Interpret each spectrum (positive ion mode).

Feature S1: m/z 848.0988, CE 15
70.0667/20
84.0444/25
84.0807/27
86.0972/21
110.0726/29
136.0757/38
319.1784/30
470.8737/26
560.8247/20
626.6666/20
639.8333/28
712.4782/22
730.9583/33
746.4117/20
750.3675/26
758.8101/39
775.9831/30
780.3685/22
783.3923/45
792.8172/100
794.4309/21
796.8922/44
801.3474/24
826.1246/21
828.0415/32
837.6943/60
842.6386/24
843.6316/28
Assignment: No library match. No confident formula. The spectrum may be mixed. Observed at 446 s.

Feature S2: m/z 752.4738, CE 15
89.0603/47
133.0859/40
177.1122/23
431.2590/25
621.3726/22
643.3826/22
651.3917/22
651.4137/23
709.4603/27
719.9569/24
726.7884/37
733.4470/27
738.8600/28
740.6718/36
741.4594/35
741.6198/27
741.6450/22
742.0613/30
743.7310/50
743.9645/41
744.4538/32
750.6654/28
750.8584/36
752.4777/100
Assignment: Reads as multiply charged ion. Another ion of the same compound would help confirm this. Confidence 0.90. The spectrum may be mixed. Observed at 588 s.

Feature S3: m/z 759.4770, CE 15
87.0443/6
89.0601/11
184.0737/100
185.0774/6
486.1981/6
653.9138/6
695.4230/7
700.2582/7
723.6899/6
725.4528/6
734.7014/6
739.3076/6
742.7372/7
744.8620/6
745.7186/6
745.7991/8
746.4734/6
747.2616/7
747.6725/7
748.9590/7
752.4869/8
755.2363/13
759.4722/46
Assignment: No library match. No confident formula. The spectrum may be mixed. Observed at 600 s.

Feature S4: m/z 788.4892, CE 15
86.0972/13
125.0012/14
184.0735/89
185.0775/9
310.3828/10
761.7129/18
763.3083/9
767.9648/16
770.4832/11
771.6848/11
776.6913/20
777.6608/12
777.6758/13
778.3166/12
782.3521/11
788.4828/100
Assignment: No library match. No confident formula. The spectrum may be mixed. Observed at 605 s.

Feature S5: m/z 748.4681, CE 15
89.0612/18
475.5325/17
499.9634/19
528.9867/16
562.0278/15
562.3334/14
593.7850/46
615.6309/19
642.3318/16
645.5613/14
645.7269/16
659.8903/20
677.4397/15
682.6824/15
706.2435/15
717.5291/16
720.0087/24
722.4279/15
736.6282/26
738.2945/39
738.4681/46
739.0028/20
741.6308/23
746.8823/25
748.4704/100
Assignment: Reads as multiply charged ion. Another ion of the same compound would help confirm this. Confidence 0.90. The spectrum may be mixed. Observed at 650 s.

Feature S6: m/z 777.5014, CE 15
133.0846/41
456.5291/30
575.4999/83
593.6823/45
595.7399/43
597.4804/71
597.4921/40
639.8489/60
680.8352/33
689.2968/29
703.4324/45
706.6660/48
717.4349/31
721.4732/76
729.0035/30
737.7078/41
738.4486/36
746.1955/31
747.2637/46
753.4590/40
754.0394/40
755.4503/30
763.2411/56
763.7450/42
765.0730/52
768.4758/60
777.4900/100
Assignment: Best ion formula, uncertain: C42H75NaO9P+. Another ion of the same compound would help confirm this. The spectrum may be mixed. Observed at 657 s.

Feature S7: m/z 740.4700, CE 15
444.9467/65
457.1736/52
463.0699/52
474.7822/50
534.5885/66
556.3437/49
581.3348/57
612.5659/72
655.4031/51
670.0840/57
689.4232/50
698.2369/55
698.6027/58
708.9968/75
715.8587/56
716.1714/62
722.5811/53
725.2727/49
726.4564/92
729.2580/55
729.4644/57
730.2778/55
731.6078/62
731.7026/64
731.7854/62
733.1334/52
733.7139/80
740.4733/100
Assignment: Reads as multiply charged ion. Another ion of the same compound would help confirm this. Confidence 0.90. The spectrum may be mixed. Observed at 658 s.

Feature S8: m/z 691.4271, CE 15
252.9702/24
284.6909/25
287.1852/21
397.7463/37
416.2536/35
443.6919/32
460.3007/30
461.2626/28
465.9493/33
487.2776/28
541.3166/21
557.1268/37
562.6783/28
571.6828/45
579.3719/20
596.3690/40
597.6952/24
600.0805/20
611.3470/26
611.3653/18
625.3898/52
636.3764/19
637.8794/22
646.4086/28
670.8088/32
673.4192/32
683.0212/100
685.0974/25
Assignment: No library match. No confident formula. Precursor loses H2O to 673.4192. The spectrum may be mixed. Observed at 779 s.

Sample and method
Acquired on: Waters SYNAPT G2-S
